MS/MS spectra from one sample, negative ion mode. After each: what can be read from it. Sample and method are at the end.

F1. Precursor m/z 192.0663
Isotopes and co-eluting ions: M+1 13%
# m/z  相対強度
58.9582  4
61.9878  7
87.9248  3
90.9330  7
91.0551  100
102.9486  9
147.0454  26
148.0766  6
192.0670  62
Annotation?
Likely N-Formyl-phenylalanine, O=CNC(Cc1ccccc1)C(=O)O (C10H11NO3, [M-H]-). Retention time: 8.7 min. Energy setting: 40.
Fragment ions: 192.0670: precursor | 148.0766: C9H10NO- loss of CO2 | 147.0454: C9H7O2- loss of CH3NO | 91.0551: C7H7-
Ranked candidates for C10H11NO3 [M-H]-: 0.76 N-Formyl-phenylalanine, O=CNC(Cc1ccccc1)C(=O)O | 0.24 other

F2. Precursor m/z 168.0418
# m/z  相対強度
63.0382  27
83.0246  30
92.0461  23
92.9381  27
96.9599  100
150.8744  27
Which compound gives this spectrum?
Best ion formula, uncertain: C6H6N3O3-. Another ion of the same compound would help confirm this. Much of the strong signal is not assigned to this ion. The spectrum may be mixed. Retention time: 7.5 min. Energy setting: 40.

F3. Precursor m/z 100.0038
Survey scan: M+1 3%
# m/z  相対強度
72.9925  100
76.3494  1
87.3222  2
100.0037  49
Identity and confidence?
Likely formula C3H3NO3 ([M-H]-, ion C3H2NO3-). A better scan would help confirm this. Retention time: 8.0 min. Energy setting: 40.
Fragment ions: 100.0037: precursor | 72.9925: C2HO3- loss of HCN
Ranked candidates for C3H3NO3 [M-H]-: 0.11 2-cyano-2-hydroxyacetic acid, N#CC(O)C(=O)O (in silico) | 0.03 4-hydroxy-2H-1,2-oxazol-5-one, O=c1o[nH]cc1O | 0.86 other

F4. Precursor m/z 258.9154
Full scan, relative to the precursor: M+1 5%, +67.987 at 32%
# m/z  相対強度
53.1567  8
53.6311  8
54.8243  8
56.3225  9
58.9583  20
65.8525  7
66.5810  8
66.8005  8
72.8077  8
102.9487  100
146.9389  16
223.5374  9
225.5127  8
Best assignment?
Reads as inorganic or metal-containing ion. Retention time: 7.8 min. Energy setting: 40.

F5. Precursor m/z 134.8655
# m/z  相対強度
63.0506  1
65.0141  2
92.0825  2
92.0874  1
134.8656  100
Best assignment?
Reads as inorganic or metal-containing ion. A better scan would help confirm this. Retention time: 7.8 min. Energy setting: 40.

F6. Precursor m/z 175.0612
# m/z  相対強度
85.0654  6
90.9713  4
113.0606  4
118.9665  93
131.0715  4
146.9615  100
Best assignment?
Composition C7H11O5-; not identified further. Another ion of the same compound would help confirm this. Much of the strong signal is not assigned to this ion. The spectrum may be mixed. Retention time: 7.5 min. Energy setting: 40.

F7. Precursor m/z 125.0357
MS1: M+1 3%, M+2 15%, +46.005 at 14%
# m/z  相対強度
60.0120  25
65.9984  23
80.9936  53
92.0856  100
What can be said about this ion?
Best ion formula, uncertain: C5H5N2O2-. Much of the strong signal is not assigned to this ion. Retention time: 8.0 min. Energy setting: 40.

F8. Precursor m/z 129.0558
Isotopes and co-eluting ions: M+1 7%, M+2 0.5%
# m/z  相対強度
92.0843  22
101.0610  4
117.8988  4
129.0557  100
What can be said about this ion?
Likely formula C6H10O3 ([M-H]-, ion C6H9O3-). Retention time: 7.4 min. Energy setting: 40.

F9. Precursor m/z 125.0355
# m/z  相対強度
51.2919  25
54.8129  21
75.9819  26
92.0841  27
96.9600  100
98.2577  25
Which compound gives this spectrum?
Best ion formula, uncertain: C5H5N2O2-. Much of the strong signal is not assigned to this ion. Retention time: 8.2 min. Energy setting: 40.

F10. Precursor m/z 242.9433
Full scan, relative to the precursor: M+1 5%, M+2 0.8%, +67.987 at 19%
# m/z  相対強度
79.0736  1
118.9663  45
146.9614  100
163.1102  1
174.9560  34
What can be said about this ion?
Reads as inorganic or metal-containing ion. A better scan would help confirm this. Retention time: 8.8 min. Energy setting: 40.

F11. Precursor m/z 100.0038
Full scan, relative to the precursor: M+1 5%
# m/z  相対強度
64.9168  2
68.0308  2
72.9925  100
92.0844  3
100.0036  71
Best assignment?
Best ion formula, uncertain: C3H2NO3-. Retention time: 8.2 min. Energy setting: 40.
Fragment ions: 100.0036: precursor | 72.9925: C2HO3- loss of HCN

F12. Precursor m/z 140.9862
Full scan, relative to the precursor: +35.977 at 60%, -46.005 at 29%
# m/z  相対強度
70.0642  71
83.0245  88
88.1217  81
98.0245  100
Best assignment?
Best ion formula, uncertain: C2H5O5S-. Much of the strong signal is not assigned to this ion. Retention time: 8.7 min. Energy setting: 40.

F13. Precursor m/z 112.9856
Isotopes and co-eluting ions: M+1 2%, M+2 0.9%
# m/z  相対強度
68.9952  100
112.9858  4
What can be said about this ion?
Likely Trifluoroacetic acid, O=C(O)C(F)(F)F (C2HF3O2, [M-H]-). Class: Carboxylic acids and derivatives. A better scan would help confirm this. Retention time: 8.6 min. Energy setting: 40.
Fragment ions: 112.9858: precursor | 68.9952: CF3- loss of CO2
Ranked candidates for C2HF3O2 [M-H]-: 0.77 Trifluoroacetic acid, O=C(O)C(F)(F)F | 0.23 other

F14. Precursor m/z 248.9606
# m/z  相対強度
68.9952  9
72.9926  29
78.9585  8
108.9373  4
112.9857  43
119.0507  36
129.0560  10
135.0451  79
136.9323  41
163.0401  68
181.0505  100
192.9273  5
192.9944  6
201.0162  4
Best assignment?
Reads as inorganic or metal-containing ion. A better scan would help confirm this. The spectrum may be mixed. Retention time: 7.5 min. Energy setting: 40.

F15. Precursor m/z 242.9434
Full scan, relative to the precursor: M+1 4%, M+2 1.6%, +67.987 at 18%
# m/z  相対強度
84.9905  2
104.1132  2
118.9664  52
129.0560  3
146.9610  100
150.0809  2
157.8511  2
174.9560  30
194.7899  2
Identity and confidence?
Reads as inorganic or metal-containing ion. Retention time: 7.5 min. Energy setting: 40.

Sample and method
Source: Canis lupus familiaris
Instrument: Thermo Q Exactive Orbitrap
Preparation in this study: Serum (100 µL) precipitated with 8:1:1 acetonitrile:methanol:acetone, dried, reconstituted in 0.1% formic acid; reversed-phase C18-PFP UHPLC, Q Exactive Orbitrap, positive and negative ESI separate injections.
Study design: Serum metabolomes of diabetic dogs were compared with breed-matched healthy control dogs to test whether they resemble human type 1 diabetes. Untargeted LC-MS was run in positive and negative ion modes.
Run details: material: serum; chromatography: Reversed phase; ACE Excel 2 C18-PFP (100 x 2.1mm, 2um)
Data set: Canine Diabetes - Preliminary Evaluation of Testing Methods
